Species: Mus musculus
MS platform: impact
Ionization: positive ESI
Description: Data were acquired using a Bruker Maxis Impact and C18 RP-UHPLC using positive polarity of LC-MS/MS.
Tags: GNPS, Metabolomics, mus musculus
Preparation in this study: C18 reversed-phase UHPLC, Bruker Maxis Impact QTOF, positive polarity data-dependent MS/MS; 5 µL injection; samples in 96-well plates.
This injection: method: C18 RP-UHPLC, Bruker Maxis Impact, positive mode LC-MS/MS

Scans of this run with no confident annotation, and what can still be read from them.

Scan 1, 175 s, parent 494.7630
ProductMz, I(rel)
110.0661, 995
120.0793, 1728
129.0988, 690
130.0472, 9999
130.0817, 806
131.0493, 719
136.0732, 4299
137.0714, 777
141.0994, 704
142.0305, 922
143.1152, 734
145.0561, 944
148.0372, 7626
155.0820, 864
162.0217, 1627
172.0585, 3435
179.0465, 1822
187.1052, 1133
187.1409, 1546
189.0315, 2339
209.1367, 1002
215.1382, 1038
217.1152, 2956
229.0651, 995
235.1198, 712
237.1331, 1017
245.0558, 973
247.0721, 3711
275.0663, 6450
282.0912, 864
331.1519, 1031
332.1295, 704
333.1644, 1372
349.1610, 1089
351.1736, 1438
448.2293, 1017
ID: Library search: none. No formula scored well.

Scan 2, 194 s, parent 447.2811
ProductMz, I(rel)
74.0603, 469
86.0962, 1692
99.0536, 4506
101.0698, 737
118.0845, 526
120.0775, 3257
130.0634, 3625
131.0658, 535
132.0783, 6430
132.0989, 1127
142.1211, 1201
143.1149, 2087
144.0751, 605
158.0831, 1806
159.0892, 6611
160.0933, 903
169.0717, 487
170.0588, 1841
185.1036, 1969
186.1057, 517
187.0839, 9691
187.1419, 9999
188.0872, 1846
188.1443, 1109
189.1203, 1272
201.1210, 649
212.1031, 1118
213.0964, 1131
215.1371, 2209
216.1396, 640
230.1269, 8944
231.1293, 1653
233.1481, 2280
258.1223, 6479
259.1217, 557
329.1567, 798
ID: Likely formula C20H38N4O7 ([M+H]+, ion C20H39N4O7+). A better scan would help confirm this.
Fragment ions: m/z 329.1567 C16H25O7+; m/z 259.1217 C6H19N4O7+; m/z 233.1481 C10H21N2O4+; m/z 230.1269 C13H16N3O+; m/z 215.1371 C10H19N2O3+; m/z 201.1210 C9H17N2O3+; m/z 189.1203 C8H17N2O3+; m/z 187.1419 C9H19N2O2+; m/z 187.0839 C11H11N2O+; m/z 185.1036 C12H13N2+; m/z 170.0588 C11H8NO+; m/z 159.0892 C10H11N2+; m/z 144.0751 C5H10N3O2+; m/z 143.1149 C7H15N2O+; m/z 142.1211 C8H16NO+; m/z 132.0783 C9H10N+; m/z 130.0634 C9H8N+; m/z 118.0845 C5H12NO2+; m/z 101.0698 C4H9N2O+; m/z 99.0536 C4H7N2O+; m/z 86.0962 C5H12N+; m/z 74.0603 C3H8NO+

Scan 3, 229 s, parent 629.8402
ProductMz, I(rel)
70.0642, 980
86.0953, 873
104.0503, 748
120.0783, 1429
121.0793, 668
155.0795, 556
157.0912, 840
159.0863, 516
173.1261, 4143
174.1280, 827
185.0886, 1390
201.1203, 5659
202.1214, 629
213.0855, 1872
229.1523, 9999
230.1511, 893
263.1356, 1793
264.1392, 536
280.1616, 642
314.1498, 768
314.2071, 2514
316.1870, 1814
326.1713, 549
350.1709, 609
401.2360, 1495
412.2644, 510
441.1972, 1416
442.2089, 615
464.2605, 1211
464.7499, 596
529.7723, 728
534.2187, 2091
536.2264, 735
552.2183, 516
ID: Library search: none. No formula scored well. Fragments with one fitting formula: 86.0953 C5H12N+, 70.0642 C4H8N+.

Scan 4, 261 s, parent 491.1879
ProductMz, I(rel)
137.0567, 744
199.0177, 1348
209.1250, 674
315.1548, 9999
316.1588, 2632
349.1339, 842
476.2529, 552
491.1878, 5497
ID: Tentative composition C23H32NaO10+.

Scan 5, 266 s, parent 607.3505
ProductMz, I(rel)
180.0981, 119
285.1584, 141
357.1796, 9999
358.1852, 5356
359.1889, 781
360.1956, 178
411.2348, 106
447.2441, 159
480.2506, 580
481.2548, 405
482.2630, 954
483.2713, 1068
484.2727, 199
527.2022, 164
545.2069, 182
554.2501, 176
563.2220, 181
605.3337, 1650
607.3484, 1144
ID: Tentative composition C34H47N4O6+.
Candidates for C34H46N4O6 [M+H]+, with the chance of each: CCC1=C(C)C(Cc2[nH]c(C=C3N=C(CC4NC(=O)C(C)C4CC)C(C)=C3CCC(=O)O)c(CCC(=O)OC)c2C)NC1=O (in silico) 14%; CCC1=C(C)C(Cc2[nH]c(C=C3N=C(CC4NC(=O)C(C)C4CC)C(C)=C3CCC(=O)OC)c(CCC(=O)O)c2C)NC1=O (in silico) 3%; other 83%
Fragment ions: m/z 607.3484 C34H47N4O6+ (precursor); m/z 483.2713 C29H39O6+; m/z 481.2548 C29H37O6+; m/z 480.2506 C32H34NO3+
